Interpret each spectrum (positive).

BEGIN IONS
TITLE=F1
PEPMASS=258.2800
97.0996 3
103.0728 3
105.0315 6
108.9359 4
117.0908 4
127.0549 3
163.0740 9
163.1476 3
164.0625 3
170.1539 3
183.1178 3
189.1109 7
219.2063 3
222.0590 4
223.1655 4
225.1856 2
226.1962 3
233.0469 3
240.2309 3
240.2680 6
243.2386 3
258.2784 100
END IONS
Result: Ion formula probably C16H36NO+. This scan alone may not settle the call. Observed at 5.5 min.

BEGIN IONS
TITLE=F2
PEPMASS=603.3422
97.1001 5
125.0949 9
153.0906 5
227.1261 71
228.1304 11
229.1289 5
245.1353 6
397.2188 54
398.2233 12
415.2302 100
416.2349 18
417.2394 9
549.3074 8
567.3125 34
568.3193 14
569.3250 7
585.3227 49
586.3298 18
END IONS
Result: Ion formula probably C30H51O12+. Observed at 5.2 min.
Peak formulas, by exact mass: 97.1001 C7H13+; 125.0949 C8H13O+; 153.0906 C9H13O2+; 227.1261 C12H19O4+; 245.1353 C12H21O5+; 397.2188 C21H33O7+; 415.2302 C21H35O8+; 549.3074 C30H45O9+; 567.3125 C30H47O10+; 585.3227 C30H49O11+

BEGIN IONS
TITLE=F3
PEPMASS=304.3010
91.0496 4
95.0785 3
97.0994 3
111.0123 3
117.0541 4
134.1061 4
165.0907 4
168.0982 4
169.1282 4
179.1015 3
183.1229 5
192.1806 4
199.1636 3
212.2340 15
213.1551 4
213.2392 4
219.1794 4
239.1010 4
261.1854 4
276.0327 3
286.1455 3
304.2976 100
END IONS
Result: [M]+ of C21H38N; a weak lead is Benzododecinium, CCCCCCCCCCCC[N+](C)(C)Cc1ccccc1 or something close to it. Observed at 5.6 min.

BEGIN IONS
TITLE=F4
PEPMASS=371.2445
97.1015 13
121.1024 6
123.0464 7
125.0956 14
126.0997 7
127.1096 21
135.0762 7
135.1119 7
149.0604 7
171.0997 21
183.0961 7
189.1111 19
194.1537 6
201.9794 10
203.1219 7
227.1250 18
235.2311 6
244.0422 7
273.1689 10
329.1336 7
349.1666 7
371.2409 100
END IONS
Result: Ion formula probably C20H35O6+. This scan alone may not settle the call. Observed at 5.5 min.

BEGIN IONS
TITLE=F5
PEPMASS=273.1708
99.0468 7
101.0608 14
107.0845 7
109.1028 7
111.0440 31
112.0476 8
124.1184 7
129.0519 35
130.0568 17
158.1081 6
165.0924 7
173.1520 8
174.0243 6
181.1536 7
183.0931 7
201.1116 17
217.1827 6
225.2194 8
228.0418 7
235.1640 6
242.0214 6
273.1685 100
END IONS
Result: Ion formula probably C14H25O5+. This scan alone may not settle the call. Observed at 5.3 min.

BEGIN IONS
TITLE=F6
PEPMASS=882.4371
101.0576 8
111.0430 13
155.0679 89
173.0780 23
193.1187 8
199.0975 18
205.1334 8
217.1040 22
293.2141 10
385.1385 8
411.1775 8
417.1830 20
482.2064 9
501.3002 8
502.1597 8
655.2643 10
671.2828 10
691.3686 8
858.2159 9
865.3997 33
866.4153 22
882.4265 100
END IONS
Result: Likely formula C40H64O20 ([M+NH4]+, ion C40H68NO20+). This scan alone may not settle the call. Observed at 5.3 min.
Peak formulas, by exact mass: 101.0576 C5H9O2+; 111.0430 C6H7O2+; 155.0679 C8H11O3+; 173.0780 C8H13O4+; 217.1040 C10H17O5+; 385.1385 C25H21O4+; 411.1775 C24H27O6+; 417.1830 C30H25O2+; 501.3002 C26H45O9+; 502.1597 C14H32NO18+; 655.2643 C24H47O20+; 865.3997 C40H65O20+; 882.4265 C40H68NO20+ (precursor)

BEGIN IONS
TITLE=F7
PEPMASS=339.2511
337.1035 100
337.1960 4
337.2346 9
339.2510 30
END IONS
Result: Ion formula probably C18H36NaO4+. This scan alone may not settle the call. Some main peaks are unassigned, so the spectrum may be mixed. Observed at 5.5 min.

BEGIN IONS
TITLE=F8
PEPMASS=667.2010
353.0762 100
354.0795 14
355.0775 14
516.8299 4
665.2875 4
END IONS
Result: Ion formula probably C32H36NaO14+. This scan alone may not settle the call. Observed at 5.4 min.

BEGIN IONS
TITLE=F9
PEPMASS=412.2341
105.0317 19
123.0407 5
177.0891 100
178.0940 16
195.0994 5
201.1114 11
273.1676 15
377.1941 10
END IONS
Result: Likely formula C21H30O7 ([M+NH4]+, ion C21H34NO7+). Observed at 5.2 min.
Peak formulas, by exact mass: 105.0317 C7H5O+; 177.0891 C11H13O2+; 195.0994 C11H15O3+; 201.1114 C10H17O4+; 273.1676 C14H25O5+; 377.1941 C21H29O6+

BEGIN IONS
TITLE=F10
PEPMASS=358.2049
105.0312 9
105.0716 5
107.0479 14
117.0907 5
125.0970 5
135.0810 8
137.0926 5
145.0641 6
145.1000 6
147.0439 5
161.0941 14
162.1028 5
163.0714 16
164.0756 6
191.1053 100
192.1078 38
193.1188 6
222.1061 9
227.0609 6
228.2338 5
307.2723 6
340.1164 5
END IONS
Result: [M+NH4]+ of C21H24O4; a weak lead is Bisphenol A diglycidyl ether, CC(C)(c1ccc(OCC2CO2)cc1)c1ccc(OCC2CO2)cc1 or something close to it. Observed at 5.6 min.
Peak formulas, by exact mass: 105.0312 C7H5O+; 107.0479 C7H7O+; 117.0907 C6H13O2+; 125.0970 C8H13O+; 135.0810 C9H11O+; 145.0641 C10H9O+; 145.1000 C11H13+; 147.0439 C9H7O2+; 161.0941 C11H13O+; 191.1053 C12H15O2+
Ranked candidates for C21H24O4 [M+NH4]+: Bisphenol A diglycidyl ether, CC(C)(c1ccc(OCC2CO2)cc1)c1ccc(OCC2CO2)cc1 34%; something else 66%

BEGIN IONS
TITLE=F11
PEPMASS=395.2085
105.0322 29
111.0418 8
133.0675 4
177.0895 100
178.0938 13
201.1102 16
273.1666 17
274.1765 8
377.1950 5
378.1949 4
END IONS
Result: Ion formula probably C21H31O7+. Observed at 5.2 min.
Peak formulas, by exact mass: 105.0322 C7H5O+; 111.0418 C6H7O2+; 177.0895 C11H13O2+; 201.1102 C10H17O4+; 273.1666 C14H25O5+; 377.1950 C21H29O6+

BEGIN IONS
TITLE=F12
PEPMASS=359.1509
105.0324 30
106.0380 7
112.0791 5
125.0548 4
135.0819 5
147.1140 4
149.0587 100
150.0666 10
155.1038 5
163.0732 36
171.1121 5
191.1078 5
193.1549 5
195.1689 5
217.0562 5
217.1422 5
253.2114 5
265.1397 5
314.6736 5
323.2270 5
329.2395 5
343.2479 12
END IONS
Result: Likely Triethylene glycol dibenzoate, O=C(OCCOCCOCCOC(=O)c1ccccc1)c1ccccc1 (C20H22O6, [M+H]+). Observed at 5.4 min.
Peak formulas, by exact mass: 105.0324 C7H5O+ benzoyl; 149.0587 C9H9O2+; 163.0732 C10H11O2+; 191.1078 C12H15O2+
Ranked candidates for C20H22O6 [M+H]+: Triethylene glycol dibenzoate, O=C(OCCOCCOCCOC(=O)c1ccccc1)c1ccccc1 79%; something else 21%

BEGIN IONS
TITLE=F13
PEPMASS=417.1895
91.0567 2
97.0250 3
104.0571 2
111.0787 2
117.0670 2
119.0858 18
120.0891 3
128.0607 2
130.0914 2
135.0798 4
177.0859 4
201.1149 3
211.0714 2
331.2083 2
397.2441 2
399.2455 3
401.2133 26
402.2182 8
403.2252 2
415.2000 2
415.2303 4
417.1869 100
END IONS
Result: Ion formula probably C23H29O7+. This scan alone may not settle the call. Observed at 5.2 min.

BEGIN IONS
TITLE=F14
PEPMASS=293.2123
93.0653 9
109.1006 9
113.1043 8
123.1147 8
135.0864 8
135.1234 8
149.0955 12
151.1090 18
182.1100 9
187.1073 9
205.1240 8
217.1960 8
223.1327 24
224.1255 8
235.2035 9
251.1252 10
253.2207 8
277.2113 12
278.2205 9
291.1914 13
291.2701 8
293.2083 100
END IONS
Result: Ion formula probably C18H29O3+. This scan alone may not settle the call. Observed at 5.6 min.

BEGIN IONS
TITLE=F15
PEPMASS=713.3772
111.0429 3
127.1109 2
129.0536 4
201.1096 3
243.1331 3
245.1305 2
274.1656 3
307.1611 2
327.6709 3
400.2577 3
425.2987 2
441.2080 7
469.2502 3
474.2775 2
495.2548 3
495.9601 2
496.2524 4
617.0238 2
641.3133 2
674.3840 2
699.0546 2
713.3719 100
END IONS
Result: Ion formula probably C34H58NaO14+. Another ion of the same compound would help confirm this. Observed at 5.5 min.
Peak formulas, by exact mass: 127.1109 C8H15O+; 129.0536 C6H9O3+; 243.1331 C14H20NaO2+; 425.2987 C26H42NaO3+; 713.3719 C34H58NaO14+ (precursor)

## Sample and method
Sample origin: Homo sapiens
MS platform: maXis
Preparation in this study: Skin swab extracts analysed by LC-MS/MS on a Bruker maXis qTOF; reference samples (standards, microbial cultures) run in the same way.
Material: skin swab
Dataset: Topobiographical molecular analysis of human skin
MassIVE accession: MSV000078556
